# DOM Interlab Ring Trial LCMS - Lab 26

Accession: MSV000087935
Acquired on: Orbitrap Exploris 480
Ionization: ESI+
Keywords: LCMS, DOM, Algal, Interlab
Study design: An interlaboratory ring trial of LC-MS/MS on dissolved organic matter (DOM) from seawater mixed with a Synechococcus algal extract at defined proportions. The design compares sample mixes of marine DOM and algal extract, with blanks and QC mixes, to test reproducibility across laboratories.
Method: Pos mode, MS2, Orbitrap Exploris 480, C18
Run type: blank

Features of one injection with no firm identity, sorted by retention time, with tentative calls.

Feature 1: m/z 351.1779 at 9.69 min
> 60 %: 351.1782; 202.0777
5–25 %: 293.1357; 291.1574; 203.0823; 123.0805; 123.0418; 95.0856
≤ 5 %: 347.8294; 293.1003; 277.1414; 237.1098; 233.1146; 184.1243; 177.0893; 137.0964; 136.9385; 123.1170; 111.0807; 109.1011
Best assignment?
Ion formula probably C17H28NaO6+. Another ion of the same compound would help confirm this.

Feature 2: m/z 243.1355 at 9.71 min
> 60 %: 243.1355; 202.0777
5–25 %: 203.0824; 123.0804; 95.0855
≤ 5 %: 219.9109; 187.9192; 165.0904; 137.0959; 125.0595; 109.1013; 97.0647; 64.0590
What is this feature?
Composition C14H20NaO2+; not identified further. Another ion of the same compound would help confirm this.

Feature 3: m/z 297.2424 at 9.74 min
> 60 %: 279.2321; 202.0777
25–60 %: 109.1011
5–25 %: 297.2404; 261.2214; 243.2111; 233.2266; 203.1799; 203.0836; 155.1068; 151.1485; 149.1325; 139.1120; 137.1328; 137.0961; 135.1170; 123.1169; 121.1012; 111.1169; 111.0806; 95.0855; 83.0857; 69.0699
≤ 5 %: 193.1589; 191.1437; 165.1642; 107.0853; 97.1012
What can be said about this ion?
Likely formula C18H32O3 ([M+H]+, ion C18H33O3+). Estimated probability 0.80.
Fragment ions: 297.2404: C18H33O3+ precursor; 279.2321: C18H31O2+ (loss of H2O); 261.2214: C18H29O+ (loss of 2 H2O); 243.2111: C18H27+ (loss of 3 H2O); 233.2266: C17H29+ (loss of CH2O2 + H2O); 203.1799: C15H23+ (loss of C3H10O3); 155.1068: C9H15O2+ (loss of C9H18O); 151.1485: C11H19+ (loss of C7H14O3); 149.1325: C11H17+ (loss of C7H16O3); 139.1120: C9H15O+ (loss of C9H18O2); 137.1328: C10H17+ (loss of C8H16O3); 137.0961: C9H13O+ (loss of C9H20O2); 135.1170: C10H15+ (loss of C8H18O3); 123.1169: C9H15+ (loss of C9H18O3); 121.1012: C9H13+ (loss of C9H20O3); 111.1169: C8H15+ (loss of C10H18O3); 111.0806: C7H11O+ (loss of C11H22O2); 109.1011: C8H13+ (loss of C10H20O3); 107.0853: C8H11+ (loss of C10H22O3); 97.1012: C7H13+; 95.0855: C7H11+; 83.0857: C6H11+; 69.0699: C5H9+

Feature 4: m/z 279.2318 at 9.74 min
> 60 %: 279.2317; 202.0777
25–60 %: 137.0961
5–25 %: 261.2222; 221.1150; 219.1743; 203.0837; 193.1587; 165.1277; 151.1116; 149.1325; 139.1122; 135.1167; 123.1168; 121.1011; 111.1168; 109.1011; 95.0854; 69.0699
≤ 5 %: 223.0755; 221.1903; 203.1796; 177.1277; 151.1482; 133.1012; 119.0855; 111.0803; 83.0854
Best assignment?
Composition C18H31O2+; not identified further.

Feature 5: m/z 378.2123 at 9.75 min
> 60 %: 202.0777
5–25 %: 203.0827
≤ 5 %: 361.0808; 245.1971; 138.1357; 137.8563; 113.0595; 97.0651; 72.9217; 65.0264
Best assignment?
Ion formula probably C17H32NO8+. Estimated probability 0.59.
Candidates for C17H28O8 [M+NH4]+, with the chance of each: 0.18 C(OCC(COCC1CO1)(COCC1CO1)COCC1CO1)C1CO1; 0.82 other

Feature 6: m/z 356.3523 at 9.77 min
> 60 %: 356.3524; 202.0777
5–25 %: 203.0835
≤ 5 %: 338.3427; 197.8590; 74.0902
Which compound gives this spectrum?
Ion formula probably C22H46NO2+. Some main peaks are unassigned, so the spectrum may be mixed.

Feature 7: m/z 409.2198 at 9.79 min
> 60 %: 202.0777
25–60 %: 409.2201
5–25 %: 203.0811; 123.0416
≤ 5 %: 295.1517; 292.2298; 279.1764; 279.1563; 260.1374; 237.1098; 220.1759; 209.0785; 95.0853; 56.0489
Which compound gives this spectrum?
Ion formula probably C20H34NaO7+. This scan alone may not settle the call.

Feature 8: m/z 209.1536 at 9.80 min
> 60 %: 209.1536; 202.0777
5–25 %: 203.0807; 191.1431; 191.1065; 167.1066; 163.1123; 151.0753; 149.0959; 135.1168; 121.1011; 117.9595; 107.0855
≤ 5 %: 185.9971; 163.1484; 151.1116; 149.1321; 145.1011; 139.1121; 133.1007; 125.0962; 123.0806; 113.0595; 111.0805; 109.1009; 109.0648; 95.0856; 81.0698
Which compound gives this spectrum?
Likely formula C13H20O2 ([M+H]+, ion C13H21O2+).

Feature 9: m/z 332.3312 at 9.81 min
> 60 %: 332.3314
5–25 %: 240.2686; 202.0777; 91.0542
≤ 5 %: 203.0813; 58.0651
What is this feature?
[M]+ of C23H42N; a weak lead is Benzyl-dimethyl-tetradecylammonium, CCCCCCCCCCCCCC[N+](C)(C)Cc1ccccc1 or something close to it. Class: Benzene and substituted derivatives. Estimated probability 0.64.
Candidates for C23H42N [M]+, with the chance of each: 0.32 Benzyl-dimethyl-tetradecylammonium, CCCCCCCCCCCCCC[N+](C)(C)Cc1ccccc1; 0.68 other
Fragment ions: 332.3314: C23H42N+ precursor; 240.2686: C16H34N+ (loss of C7H8); 91.0542: C7H7+; 58.0651: C3H8N+

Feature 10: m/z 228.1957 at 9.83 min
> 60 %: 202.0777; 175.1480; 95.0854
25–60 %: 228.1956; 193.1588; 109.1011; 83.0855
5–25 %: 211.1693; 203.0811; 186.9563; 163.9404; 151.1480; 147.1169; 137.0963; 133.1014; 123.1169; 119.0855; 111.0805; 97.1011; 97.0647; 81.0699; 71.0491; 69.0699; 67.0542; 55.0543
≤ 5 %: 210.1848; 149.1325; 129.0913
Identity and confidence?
Composition C13H26NO2+; not identified further. Estimated probability 1.00.
Fragment ions: 228.1956: C13H26NO2+ precursor; 211.1693: C13H23O2+ (loss of NH3); 210.1848: C13H24NO+ (loss of H2O); 193.1588: C13H21O+ (loss of H2O + NH3); 175.1480: C13H19+ (loss of 2 H2O + NH3); 151.1480: C11H19+ (loss of C2H7NO2); 149.1325: C11H17+ (loss of C2H9NO2); 147.1169: C11H15+ (loss of C2H11NO2); 133.1014: C10H13+ (loss of C3H13NO2); 129.0913: C7H13O2+ (loss of C6H13N); 123.1169: C9H15+ (loss of C4H11NO2); 119.0855: C9H11+ (loss of C4H15NO2); 111.0805: C7H11O+ (loss of C6H15NO); 109.1011: C8H13+ (loss of C5H13NO2); 97.1011: C7H13+ (loss of C6H13NO2); 97.0647: C6H9O+ (loss of C7H17NO); 95.0854: C7H11+ (loss of C6H15NO2); 83.0855: C6H11+ (loss of C7H15NO2); 81.0699: C6H9+ (loss of C7H17NO2); 71.0491: C4H7O+ (loss of C9H19NO); 69.0699: C5H9+ (loss of C8H17NO2); 67.0542: C5H7+ (loss of C8H19NO2); 55.0543: C4H7+ (loss of C9H19NO2)

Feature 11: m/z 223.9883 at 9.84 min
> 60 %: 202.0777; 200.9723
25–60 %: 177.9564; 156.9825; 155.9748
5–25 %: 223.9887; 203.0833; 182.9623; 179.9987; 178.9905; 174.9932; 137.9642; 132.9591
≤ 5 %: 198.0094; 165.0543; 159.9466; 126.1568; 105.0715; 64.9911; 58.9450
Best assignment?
Likely metal adduct ion. Estimated probability 0.80.

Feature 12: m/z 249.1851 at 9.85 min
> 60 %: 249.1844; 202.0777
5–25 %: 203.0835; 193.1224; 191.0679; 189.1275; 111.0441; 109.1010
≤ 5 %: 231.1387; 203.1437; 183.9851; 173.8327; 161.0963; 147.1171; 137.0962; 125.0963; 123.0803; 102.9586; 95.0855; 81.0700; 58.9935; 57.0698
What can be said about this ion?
Composition C16H25O2+; not identified further. This scan alone may not settle the call.

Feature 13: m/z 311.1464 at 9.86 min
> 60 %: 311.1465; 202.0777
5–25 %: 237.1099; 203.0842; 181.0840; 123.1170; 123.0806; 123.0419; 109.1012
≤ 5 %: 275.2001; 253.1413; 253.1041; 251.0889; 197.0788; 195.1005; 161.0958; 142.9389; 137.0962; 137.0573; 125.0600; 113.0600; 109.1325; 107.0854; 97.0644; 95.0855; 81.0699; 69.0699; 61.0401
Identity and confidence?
Ion formula probably C14H24NaO6+.

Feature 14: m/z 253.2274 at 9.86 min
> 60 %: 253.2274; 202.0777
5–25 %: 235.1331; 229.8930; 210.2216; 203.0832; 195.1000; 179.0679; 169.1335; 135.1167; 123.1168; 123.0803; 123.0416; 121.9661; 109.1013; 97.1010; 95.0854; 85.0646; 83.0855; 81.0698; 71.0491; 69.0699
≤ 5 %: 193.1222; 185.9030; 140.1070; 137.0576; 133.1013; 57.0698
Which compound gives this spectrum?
Ion formula probably C15H29N2O+. The call may need more than this one scan.

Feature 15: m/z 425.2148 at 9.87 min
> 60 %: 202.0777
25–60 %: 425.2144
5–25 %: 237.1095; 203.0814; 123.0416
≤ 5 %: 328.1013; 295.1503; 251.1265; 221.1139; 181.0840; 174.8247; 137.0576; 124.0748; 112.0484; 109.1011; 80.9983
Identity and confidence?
Ion formula probably C20H34NaO8+. The call may need more than this one scan. Estimated probability 0.64.
Fragment ions: 425.2144: C20H34NaO8+ precursor; 237.1095: C11H18NaO4+ (loss of C9H16O4); 137.0576: C6H10NaO2+; 123.0416: C5H8NaO2+
